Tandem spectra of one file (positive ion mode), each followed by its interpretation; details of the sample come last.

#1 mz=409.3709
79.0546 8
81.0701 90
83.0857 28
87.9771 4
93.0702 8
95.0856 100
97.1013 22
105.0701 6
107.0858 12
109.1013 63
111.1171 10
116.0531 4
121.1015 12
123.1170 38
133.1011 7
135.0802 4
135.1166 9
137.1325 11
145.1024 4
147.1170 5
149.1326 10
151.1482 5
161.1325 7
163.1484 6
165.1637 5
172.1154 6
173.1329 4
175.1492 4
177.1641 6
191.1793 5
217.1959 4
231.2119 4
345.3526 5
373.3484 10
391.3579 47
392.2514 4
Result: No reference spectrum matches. No confident formula. Small ions: 163.1484 C12H19+, 161.1325 C12H17+, 151.1482 C11H19+, 149.1326 C11H17+, 137.1325 C10H17+, 135.1166 C10H15+, 133.1011 C10H13+, 123.1170 C9H15+, 121.1015 C9H13+, 111.1171 C8H15+, 109.1013 C8H13+, 107.0858 C8H11+, 105.0701 C8H9+, 97.1013 C7H13+, 95.0856 C7H11+, 93.0702 C7H9+, 83.0857 C6H11+, 81.0701 C6H9+, 79.0546 C6H7+. Eluted at 9.1 min.

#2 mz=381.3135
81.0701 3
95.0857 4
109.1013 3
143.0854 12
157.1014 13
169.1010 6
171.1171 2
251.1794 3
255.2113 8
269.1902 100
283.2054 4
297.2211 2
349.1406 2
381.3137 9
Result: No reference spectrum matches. No confident formula. Small ions: 169.1010 C13H13+, 157.1014 C12H13+, 143.0854 C11H11+. Eluted at 8.2 min.

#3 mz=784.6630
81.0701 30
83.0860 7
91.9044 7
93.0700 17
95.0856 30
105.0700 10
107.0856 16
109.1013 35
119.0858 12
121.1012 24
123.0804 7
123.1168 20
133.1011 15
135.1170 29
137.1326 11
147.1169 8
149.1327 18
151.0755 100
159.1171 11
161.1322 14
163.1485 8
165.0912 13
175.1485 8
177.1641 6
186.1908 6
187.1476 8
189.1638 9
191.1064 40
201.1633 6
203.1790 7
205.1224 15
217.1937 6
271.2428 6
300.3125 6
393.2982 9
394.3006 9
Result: Tentative composition C53H86NO3+. (p = 0.58). Eluted at 9.0 min.
Fragment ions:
- 81.0701: C6H9+
- 83.0860: C6H11+
- 93.0700: C7H9+
- 95.0856: C7H11+
- 105.0700: C8H9+
- 107.0856: C8H11+
- 109.1013: C8H13+
- 119.0858: C9H11+
- 121.1012: C9H13+
- 123.0804: C8H11O+
- 123.1168: C9H15+
- 133.1011: C10H13+
- 135.1170: C10H15+
- 137.1326: C10H17+
- 147.1169: C11H15+
- 149.1327: C11H17+
- 151.0755: C9H11O2+
- 159.1171: C12H15+
- 161.1322: C12H17+
- 163.1485: C12H19+
- 165.0912: C10H13O2+
- 175.1485: C13H19+
- 177.1641: C13H21+
- 187.1476: C14H19+
- 189.1638: C14H21+
- 191.1064: C12H15O2+
- 201.1633: C15H21+
- 203.1790: C15H23+
- 205.1224: C13H17O2+
- 271.2428: C20H31+

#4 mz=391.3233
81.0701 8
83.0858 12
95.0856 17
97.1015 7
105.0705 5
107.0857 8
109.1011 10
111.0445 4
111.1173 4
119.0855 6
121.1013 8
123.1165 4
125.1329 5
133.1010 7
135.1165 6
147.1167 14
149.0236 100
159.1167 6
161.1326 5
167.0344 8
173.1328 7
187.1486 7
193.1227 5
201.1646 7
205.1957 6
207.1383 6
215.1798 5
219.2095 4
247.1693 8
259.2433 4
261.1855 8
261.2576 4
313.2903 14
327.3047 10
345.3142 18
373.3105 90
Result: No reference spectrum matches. No confident formula. Small ions: 173.1328 C13H17+, 161.1326 C12H17+, 159.1167 C12H15+, 147.1167 C11H15+, 135.1165 C10H15+, 133.1010 C10H13+, 121.1013 C9H13+, 119.0855 C9H11+, 109.1011 C8H13+, 107.0857 C8H11+, 105.0705 C8H9+, 97.1015 C7H13+, 95.0856 C7H11+, 83.0858 C6H11+, 81.0701 C6H9+. Eluted at 8.5 min.

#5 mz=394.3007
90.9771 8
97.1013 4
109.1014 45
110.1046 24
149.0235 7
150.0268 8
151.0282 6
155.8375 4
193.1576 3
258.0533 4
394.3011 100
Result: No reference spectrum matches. No confident formula. Small ions: 109.1014 C8H13+, 97.1013 C7H13+. Eluted at 9.0 min.

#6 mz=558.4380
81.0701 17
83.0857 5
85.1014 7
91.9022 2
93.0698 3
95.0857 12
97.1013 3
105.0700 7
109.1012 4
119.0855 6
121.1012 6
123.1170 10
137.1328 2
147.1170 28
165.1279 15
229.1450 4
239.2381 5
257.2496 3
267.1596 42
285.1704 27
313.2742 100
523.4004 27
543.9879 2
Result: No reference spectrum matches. Tentative formulas, best first: C31H60NO7+ (score 0.66, explains 95%). Under C31H60NO7+: fragments: 523.4004 C31H55O6+, 313.2742 C19H37O3+, 285.1704 C15H25O5+, 267.1596 C15H23O4+, 239.2381 C16H31O+, 165.1279 C11H17O+, 147.1170 C11H15+, 123.1170 C9H15+, 121.1012 C9H13+, 119.0855 C9H11+, 109.1012 C8H13+, 105.0700 C8H9+, 95.0857 C7H11+, 85.1014 C6H13+, 83.0857 C6H11+, 81.0701 C6H9+. Precursor loses H2O + NH3 to 523.4004. Eluted at 8.6 min.

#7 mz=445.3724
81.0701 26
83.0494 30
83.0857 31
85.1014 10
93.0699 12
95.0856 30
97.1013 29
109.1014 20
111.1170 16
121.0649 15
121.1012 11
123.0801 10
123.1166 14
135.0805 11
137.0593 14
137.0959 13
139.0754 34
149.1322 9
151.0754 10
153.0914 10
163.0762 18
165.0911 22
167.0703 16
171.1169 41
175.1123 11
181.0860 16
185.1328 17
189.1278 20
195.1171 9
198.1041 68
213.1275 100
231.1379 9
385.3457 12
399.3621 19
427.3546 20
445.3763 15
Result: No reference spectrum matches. Tentative formulas, best first: C26H53O3S+ (score 0.13, explains 91%). Small ions: 171.1169 C13H15+, 149.1322 C11H17+, 135.0805 C9H11O+, 123.1166 C9H15+, 121.1012 C9H13+, 121.0649 C8H9O+, 111.1170 C8H15+, 109.1014 C8H13+, 97.1013 C7H13+, 95.0856 C7H11+, 93.0699 C7H9+, 85.1014 C6H13+, 83.0857 C6H11+, 83.0494 C5H7O+, 81.0701 C6H9+. Eluted at 9.2 min.

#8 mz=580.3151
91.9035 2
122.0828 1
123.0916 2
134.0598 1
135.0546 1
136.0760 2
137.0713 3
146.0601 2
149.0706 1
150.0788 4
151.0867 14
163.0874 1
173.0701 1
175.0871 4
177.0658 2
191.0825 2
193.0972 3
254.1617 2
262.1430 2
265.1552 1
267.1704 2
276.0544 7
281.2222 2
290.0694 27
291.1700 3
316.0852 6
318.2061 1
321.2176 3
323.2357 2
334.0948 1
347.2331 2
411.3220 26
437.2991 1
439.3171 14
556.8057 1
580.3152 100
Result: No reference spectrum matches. No confident formula. Small ions: 151.0867 C8H11N2O+, 137.0713 C7H9N2O+, 136.0760 C8H10NO+, 123.0916 C7H11N2+. Eluted at 8.5 min.

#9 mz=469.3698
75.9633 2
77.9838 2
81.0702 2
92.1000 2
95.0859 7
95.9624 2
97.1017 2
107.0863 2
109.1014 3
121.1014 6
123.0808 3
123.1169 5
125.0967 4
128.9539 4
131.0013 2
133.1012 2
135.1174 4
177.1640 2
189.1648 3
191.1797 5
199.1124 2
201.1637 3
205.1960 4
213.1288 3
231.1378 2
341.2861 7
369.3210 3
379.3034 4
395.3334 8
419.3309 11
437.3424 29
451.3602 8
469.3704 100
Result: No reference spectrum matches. No confident formula. Precursor loses H2O to 451.3602, CH4O to 437.3424. Small ions: 135.1174 C10H15+, 133.1012 C10H13+, 125.0967 C8H13O+, 123.1169 C9H15+, 123.0808 C8H11O+, 121.1014 C9H13+, 109.1014 C8H13+, 107.0863 C8H11+, 97.1017 C7H13+, 95.0859 C7H11+, 81.0702 C6H9+. Eluted at 8.3 min.

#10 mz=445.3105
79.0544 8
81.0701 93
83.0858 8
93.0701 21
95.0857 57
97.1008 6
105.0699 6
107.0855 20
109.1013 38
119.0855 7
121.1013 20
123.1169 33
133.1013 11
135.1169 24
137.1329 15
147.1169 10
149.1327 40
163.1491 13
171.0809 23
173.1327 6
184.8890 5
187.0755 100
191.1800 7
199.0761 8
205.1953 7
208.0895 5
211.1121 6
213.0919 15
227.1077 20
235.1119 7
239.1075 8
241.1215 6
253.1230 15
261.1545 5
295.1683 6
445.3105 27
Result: Likely Menaquinone-4, CC(C)=CCCC(C)=CCCC(C)=CCCC(C)=CCC1=C(C)C(=O)c2ccccc2C1=O or a close isomer (C31H40O2, [M+H]+). (p = 0.84). Eluted at 8.8 min.
Fragment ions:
- 79.0544: C6H7+
- 81.0701: C6H9+
- 83.0858: C6H11+
- 93.0701: C7H9+
- 95.0857: C7H11+
- 97.1008: C7H13+
- 105.0699: C8H9+
- 107.0855: C8H11+
- 109.1013: C8H13+
- 119.0855: C9H11+
- 121.1013: C9H13+
- 123.1169: C9H15+
- 133.1013: C10H13+
- 135.1169: C10H15+
- 137.1329: C10H17+
- 147.1169: C11H15+
- 149.1327: C11H17+
- 163.1491: C12H19+
- 171.0809: C12H11O+
- 173.1327: C13H17+
- 187.0755: C12H11O2+
- 191.1800: C14H23+
- 199.0761: C13H11O2+
- 205.1953: C15H25+
- 211.1121: C15H15O+
- 213.0919: C14H13O2+
- 227.1077: C15H15O2+
- 235.1119: C17H15O+
- 239.1075: C16H15O2+
- 241.1215: C16H17O2+
- 253.1230: C17H17O2+
- 295.1683: C20H23O2+
- 445.3105: precursor
Candidates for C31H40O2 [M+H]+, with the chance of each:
- Menaquinone-4, CC(C)=CCCC(C)=CCCC(C)=CCCC(C)=CCC1=C(C)C(=O)c2ccccc2C1=O (25%)
- CC(C)=CCCC(C)=CCCC(C)=CCCC1(C)C=Cc2c(C)c(O)c3ccccc3c2O1 (4%)
- something else (71%)

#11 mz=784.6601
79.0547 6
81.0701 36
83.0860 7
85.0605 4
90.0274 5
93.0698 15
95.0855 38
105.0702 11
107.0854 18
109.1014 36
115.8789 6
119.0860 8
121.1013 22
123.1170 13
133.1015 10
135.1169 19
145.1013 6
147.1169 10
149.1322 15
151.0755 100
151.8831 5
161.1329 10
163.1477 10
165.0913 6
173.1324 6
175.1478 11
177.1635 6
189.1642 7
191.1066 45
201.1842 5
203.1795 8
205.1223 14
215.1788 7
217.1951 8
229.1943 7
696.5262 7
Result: Tentative composition C53H86NO3+. (p = 0.58). Eluted at 8.6 min.
Fragment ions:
- 79.0547: C6H7+
- 81.0701: C6H9+
- 83.0860: C6H11+
- 93.0698: C7H9+
- 95.0855: C7H11+
- 105.0702: C8H9+
- 107.0854: C8H11+
- 109.1014: C8H13+
- 119.0860: C9H11+
- 121.1013: C9H13+
- 123.1170: C9H15+
- 133.1015: C10H13+
- 135.1169: C10H15+
- 145.1013: C11H13+
- 147.1169: C11H15+
- 149.1322: C11H17+
- 151.0755: C9H11O2+
- 161.1329: C12H17+
- 163.1477: C12H19+
- 165.0913: C10H13O2+
- 173.1324: C13H17+
- 175.1478: C13H19+
- 177.1635: C13H21+
- 189.1642: C14H21+
- 191.1066: C12H15O2+
- 201.1842: C12H25O2+
- 203.1795: C15H23+
- 205.1223: C13H17O2+
- 215.1788: C16H23+
- 217.1951: C16H25+
- 229.1943: C17H25+

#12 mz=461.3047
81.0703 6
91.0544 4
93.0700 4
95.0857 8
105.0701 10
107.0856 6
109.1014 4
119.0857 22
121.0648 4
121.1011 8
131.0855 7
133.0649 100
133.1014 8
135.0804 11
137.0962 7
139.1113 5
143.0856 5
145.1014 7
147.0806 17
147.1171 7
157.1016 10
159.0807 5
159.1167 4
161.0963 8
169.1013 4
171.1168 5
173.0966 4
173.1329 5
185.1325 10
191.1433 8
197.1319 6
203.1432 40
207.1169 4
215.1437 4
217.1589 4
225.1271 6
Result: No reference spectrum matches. Tentative formulas, best first: C31H41O3+ (score 0.80, explains 100%). If right, neutral C31H40O3, [M+H]+. Under C31H41O3+: fragment formulas: 225.1271 C16H17O+, 203.1432 C14H19O+, 197.1319 C15H17+, 191.1433 C13H19O+, 185.1325 C14H17+, 173.1329 C13H17+, 171.1168 C13H15+, 161.0963 C11H13O+, 159.0807 C11H11O+, 157.1016 C12H13+, 147.1171 C11H15+, 147.0806 C10H11O+, 145.1014 C11H13+, 143.0856 C11H11+, 139.1113 C9H15O+, 137.0962 C9H13O+, 135.0804 C9H11O+, 133.1014 C10H13+, 133.0649 C9H9O+, 131.0855 C10H11+, 121.1011 C9H13+, 121.0648 C8H9O+, 119.0857 C9H11+, 109.1014 C8H13+, 107.0856 C8H11+, 105.0701 C8H9+, 95.0857 C7H11+, 93.0700 C7H9+, 91.0544 C7H7+, 81.0703 C6H9+. Eluted at 8.5 min.

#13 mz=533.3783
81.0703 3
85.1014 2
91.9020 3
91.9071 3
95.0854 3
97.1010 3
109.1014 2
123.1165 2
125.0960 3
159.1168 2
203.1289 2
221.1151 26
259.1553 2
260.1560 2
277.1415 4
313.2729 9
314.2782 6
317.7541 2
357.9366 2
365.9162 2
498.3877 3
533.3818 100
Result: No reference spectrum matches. No confident formula. Small ions: 159.1168 C12H15+, 123.1165 C9H15+, 109.1014 C8H13+, 97.1010 C7H13+, 95.0854 C7H11+, 85.1014 C6H13+, 81.0703 C6H9+. Eluted at 9.1 min.

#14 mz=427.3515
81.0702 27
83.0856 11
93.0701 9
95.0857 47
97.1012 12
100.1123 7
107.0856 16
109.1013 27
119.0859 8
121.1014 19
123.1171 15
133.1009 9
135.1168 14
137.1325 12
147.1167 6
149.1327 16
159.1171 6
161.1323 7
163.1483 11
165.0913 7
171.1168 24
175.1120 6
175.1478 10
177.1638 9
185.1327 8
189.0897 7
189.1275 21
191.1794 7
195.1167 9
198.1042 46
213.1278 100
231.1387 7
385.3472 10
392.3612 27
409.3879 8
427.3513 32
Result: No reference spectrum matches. Tentative formulas, best first: C24H47N2O4+ (score 0.23, explains 91%). Small ions: 171.1168 C13H15+, 163.1483 C12H19+, 161.1323 C12H17+, 159.1171 C12H15+, 149.1327 C11H17+, 147.1167 C11H15+, 137.1325 C10H17+, 135.1168 C10H15+, 133.1009 C10H13+, 123.1171 C9H15+, 121.1014 C9H13+, 119.0859 C9H11+, 109.1013 C8H13+, 107.0856 C8H11+, 100.1123 C6H14N+, 97.1012 C7H13+, 95.0857 C7H11+, 93.0701 C7H9+, 83.0856 C6H11+, 81.0702 C6H9+. Eluted at 9.2 min.

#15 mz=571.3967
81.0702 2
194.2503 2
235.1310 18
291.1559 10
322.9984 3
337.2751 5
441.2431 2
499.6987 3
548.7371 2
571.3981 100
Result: Tentative composition C30H60KO7+. Another ion of the same compound would help confirm this. Eluted at 8.9 min.

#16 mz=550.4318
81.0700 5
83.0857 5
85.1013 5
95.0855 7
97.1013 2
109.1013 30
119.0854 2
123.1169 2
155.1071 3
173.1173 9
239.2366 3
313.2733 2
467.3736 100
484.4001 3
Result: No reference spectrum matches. Tentative formulas, best first: C29H60NO8+ (score 0.75, explains 98%). If right, neutral C29H56O8, [M+NH4]+. Under C29H60NO8+: assigned ions: 467.3736 C28H51O5+, 173.1173 C9H17O3+, 109.1013 C8H13+, 95.0855 C7H11+, 85.1013 C6H13+, 83.0857 C6H11+, 81.0700 C6H9+. Eluted at 8.3 min.

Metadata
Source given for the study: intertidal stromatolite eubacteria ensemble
Instrument: Q Exactive
Preparation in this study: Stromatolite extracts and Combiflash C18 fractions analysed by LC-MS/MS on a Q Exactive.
Setting: intertidal pool
Study: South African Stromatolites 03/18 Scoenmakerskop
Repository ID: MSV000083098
